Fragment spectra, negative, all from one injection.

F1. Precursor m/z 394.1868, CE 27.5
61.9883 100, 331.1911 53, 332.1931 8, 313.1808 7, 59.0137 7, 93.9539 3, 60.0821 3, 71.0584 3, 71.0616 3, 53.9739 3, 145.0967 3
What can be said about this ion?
Best ion formula, uncertain: C20H28NO7-.
Peaks: m/z 59.0137 C2H3O2-

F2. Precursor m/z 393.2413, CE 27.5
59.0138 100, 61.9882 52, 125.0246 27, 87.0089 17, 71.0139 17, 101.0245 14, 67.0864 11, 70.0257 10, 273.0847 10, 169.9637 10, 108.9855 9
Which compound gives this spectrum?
Small ions: 125.0246 C6H5O3-, 101.0245 C4H5O3-, 87.0089 C3H3O3-, 71.0139 C3H3O2-, 59.0138 C2H3O2-.

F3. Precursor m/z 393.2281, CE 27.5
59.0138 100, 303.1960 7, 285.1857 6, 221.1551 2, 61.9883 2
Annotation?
Tentative formulas, best first: C22H33O6- 0.88. Under C22H33O6-: assigned ions: 285.1857 C19H25O2-, 59.0138 C2H3O2-.

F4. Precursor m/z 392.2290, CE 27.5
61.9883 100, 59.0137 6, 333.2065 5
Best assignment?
Best ion formula, uncertain: C18H34NO8-.
Peaks: m/z 59.0137 C2H3O2-

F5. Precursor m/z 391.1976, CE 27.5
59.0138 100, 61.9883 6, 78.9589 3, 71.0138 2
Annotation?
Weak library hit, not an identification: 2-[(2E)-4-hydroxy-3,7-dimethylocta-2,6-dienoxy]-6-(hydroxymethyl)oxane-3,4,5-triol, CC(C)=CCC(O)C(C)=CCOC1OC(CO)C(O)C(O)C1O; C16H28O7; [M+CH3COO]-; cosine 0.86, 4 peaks. Small ions: 59.0138 C2H3O2-.

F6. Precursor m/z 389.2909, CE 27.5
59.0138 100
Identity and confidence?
Best ion formula, uncertain: C21H41O6-.
Peaks: m/z 59.0138 C2H3O2-

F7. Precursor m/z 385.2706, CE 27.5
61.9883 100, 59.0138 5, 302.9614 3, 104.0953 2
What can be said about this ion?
Best ion formula, uncertain: C20H37N2O5-.
Peaks: m/z 59.0138 C2H3O2-

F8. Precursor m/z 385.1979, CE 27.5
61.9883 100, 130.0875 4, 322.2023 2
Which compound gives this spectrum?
Best ion formula, uncertain: C18H29N2O7-.

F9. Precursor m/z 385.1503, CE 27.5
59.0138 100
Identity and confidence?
Best ion formula, uncertain: C18H25O9-.
Peaks: m/z 59.0138 C2H3O2-

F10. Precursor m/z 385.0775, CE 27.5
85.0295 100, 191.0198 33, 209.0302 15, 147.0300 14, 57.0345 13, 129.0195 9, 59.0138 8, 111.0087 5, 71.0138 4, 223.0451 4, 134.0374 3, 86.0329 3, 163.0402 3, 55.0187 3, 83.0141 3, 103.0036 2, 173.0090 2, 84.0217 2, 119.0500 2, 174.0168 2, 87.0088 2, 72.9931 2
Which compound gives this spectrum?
Likely O-Feruloylgalactaric acid, COc1cc(C=CC(=O)OC(C(=O)O)C(O)C(O)C(O)C(=O)O)ccc1O (C16H18O11, [M-H]-).
Peaks: m/z 57.0345 C3H5O-; m/z 59.0138 C2H3O2- acetate or sugar cross-ring ion; m/z 71.0138 C3H3O2-; m/z 85.0295 C4H5O2-; m/z 111.0087 C5H3O3-; m/z 129.0195 C5H5O4-; m/z 147.0300 C5H7O5-; m/z 191.0198 C6H7O7- loss of C10H10O4; m/z 209.0302 C6H9O8- loss of C10H8O3
Structure candidates for C16H18O11 [M-H]-, most likely first: O-Feruloylgalactaric acid, COc1cc(C=CC(=O)OC(C(=O)O)C(O)C(O)C(O)C(=O)O)ccc1O: 82%; other: 18%

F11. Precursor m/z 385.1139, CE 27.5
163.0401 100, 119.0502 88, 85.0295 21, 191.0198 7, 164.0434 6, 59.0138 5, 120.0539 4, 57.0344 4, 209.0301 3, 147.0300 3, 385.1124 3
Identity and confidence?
[M+CH3COO]- of C15H18O8; a weak lead is O=C(O)C=Cc1ccccc1OC1OC(CO)C(O)C(O)C1O or something close to it.
Peaks: m/z 59.0138 C2H3O2-; m/z 85.0295 C4H5O2-; m/z 119.0502 C8H7O-; m/z 163.0401 C9H7O3-; m/z 191.0198 C6H7O7- loss of C11H14O3; m/z 385.1124 precursor
Structure candidates for C15H18O8 [M+CH3COO]-, most likely first: O=C(O)C=Cc1ccccc1OC1OC(CO)C(O)C(O)C1O: 64%; O=C(O)C=Cc1ccc(OC2OC(CO)C(O)C(O)C2O)cc1: 19%; other: 17%

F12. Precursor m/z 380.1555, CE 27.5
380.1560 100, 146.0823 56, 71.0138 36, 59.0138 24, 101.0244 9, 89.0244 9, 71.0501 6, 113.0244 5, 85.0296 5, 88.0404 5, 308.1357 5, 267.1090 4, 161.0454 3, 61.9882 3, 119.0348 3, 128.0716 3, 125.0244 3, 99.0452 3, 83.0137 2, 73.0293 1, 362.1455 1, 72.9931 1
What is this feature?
[M-H]- of C15H27NO10; probably CC(C)(COC1OC(CO)C(O)C(O)C1O)C(O)C(=O)NCCC(=O)O or a near isomer.
Peaks: m/z 59.0138 C2H3O2-; m/z 71.0138 C3H3O2-; m/z 71.0501 C4H7O-; m/z 85.0296 C4H5O2-; m/z 88.0404 C3H6NO2-; m/z 89.0244 C3H5O3-; m/z 99.0452 C5H7O2-; m/z 101.0244 C4H5O3-; m/z 113.0244 C5H5O3-; m/z 119.0348 C4H7O4-; m/z 125.0244 C6H5O3-; m/z 128.0716 C6H10NO2-; m/z 146.0823 C6H12NO3-; m/z 161.0454 C6H9O5-; m/z 267.1090 C10H19O8- loss of C5H7NO2; m/z 308.1357 C12H22NO8- loss of C3H4O2; m/z 380.1560 precursor
Structure candidates for C15H27NO10 [M-H]-, most likely first: CC(C)(COC1OC(CO)C(O)C(O)C1O)C(O)C(=O)NCCC(=O)O: 70%; other: 30%

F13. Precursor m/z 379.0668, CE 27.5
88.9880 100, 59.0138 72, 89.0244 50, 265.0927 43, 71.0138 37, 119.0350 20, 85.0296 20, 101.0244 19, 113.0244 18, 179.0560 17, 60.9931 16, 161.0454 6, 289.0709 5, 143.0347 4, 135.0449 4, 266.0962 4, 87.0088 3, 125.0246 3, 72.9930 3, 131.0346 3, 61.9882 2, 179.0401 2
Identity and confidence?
Tentative formulas, best first: C11H16N4O9P- 0.09. Small ions: 119.0350 C4H7O4-, 113.0244 C5H5O3-, 101.0244 C4H5O3-, 89.0244 C3H5O3-, 85.0296 C4H5O2-, 71.0138 C3H3O2-, 59.0138 C2H3O2-.

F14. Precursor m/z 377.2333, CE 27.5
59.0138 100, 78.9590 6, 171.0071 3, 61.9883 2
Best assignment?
Ion C22H33O5-, likely [M-H]- of C22H34O5; structure open.
Peaks: m/z 59.0138 C2H3O2-

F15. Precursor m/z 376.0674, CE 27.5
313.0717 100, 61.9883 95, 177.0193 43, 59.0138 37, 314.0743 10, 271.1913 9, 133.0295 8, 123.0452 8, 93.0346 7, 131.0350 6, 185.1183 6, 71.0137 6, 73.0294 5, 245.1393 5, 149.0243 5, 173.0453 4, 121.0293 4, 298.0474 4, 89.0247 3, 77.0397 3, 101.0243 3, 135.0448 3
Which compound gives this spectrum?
Best ion formula, uncertain: C17H14NO9-.
Peaks: m/z 59.0138 C2H3O2-; m/z 71.0137 C3H3O2-; m/z 73.0294 C3H5O2-; m/z 93.0346 C6H5O-; m/z 123.0452 C7H7O2-; m/z 131.0350 C5H7O4-; m/z 133.0295 C8H5O2-; m/z 149.0243 C8H5O3-; m/z 173.0453 C7H9O5-; m/z 177.0193 C9H5O4- loss of C8H9NO5

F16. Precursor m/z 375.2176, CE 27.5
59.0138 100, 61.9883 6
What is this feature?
Ion C22H31O5-, likely [M-H]- of C22H32O5; structure open.
Peaks: m/z 59.0138 C2H3O2-
Structure candidates for C21H30O3 [M+HCOO]-, most likely first: Dehydroepiandrosterone acetate, CC(=O)OC1CCC2(C)C(=CCC3C4CCC(=O)C4(C)CCC32)C1: 17%; other: 83%

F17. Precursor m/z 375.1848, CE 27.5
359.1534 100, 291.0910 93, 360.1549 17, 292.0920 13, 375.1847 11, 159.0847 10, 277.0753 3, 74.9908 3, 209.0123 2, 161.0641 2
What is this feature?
Tentative formulas, best first: C20H28N2O3P- 0.36; C21H28ClN2O2- 0.14.

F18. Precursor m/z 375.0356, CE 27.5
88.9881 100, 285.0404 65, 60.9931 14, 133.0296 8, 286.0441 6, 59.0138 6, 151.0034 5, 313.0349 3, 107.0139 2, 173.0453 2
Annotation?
Best ion formula, uncertain: C17H11O10-.
Peaks: m/z 59.0138 C2H3O2-; m/z 60.9931 CHO3-; m/z 88.9881 C2HO4-; m/z 133.0296 C8H5O2-; m/z 285.0404 C15H9O6- loss of C2H2O4

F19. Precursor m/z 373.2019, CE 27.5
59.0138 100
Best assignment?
Ion C22H29O5-, likely [M-H]- of C22H30O5; structure open.
Peaks: m/z 59.0138 C2H3O2-

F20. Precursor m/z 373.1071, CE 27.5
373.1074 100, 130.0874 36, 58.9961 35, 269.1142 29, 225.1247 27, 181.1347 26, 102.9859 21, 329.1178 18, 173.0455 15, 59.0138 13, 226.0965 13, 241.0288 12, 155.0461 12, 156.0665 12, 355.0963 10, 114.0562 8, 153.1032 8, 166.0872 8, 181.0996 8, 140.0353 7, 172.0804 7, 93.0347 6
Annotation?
Tentative formulas, best first: C15H21N2O7S- 0.65. If right, neutral C15H22N2O7S, [M-H]-. Under C15H21N2O7S-: main product ions: 329.1178 C14H21N2O5S-, 269.1142 C12H17N2O5-, 241.0288 C9H9N2O4S-, 225.1247 C11H17N2O3-, 181.1347 C10H17N2O-, 173.0455 C7H9O5-, 172.0804 C8H14NOS-, 166.0872 C9H12NO2-, 156.0665 C7H10NO3-, 155.0461 C6H7N2O3-, 153.1032 C8H13N2O-, 140.0353 C6H6NO3-, 130.0874 C6H12NO2-, 114.0562 C5H8NO2-, 102.9859 C3H3O2S-, 93.0347 C6H5O-, 59.0138 C2H3O2-, 58.9961 C2H3S-. Losses from the precursor: H2O to 355.0963, CO2 to 329.1178.

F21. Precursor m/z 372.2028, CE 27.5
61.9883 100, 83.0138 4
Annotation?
Tentative formulas, best first: C18H30NO7- 0.90.

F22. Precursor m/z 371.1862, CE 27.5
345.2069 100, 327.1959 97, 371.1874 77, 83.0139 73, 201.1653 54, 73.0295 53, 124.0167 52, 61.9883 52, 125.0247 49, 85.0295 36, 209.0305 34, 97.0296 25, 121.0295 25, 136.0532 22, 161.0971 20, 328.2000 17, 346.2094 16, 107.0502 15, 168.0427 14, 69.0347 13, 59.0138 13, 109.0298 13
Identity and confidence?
Composition C22H27O5-; not identified further.
Peaks: m/z 59.0138 C2H3O2-; m/z 69.0347 C4H5O-; m/z 73.0295 C3H5O2-; m/z 83.0139 C4H3O2-; m/z 85.0295 C4H5O2-; m/z 97.0296 C5H5O2-; m/z 107.0502 C7H7O-; m/z 109.0298 C6H5O2-; m/z 121.0295 C7H5O2-; m/z 124.0167 C6H4O3-•; m/z 125.0247 C6H5O3-; m/z 136.0532 C8H8O2-•; m/z 161.0971 C11H13O-; m/z 168.0427 C8H8O4-•; m/z 201.1653 C15H21- loss of C7H6O5; m/z 371.1874 precursor

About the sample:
Organism listed for the study: Biancaea decapetala
Mass spectrometer: Q Exactive
Dataset: Reference metabolome of Biancaea decapetala, several tissues, redundant spectra removed
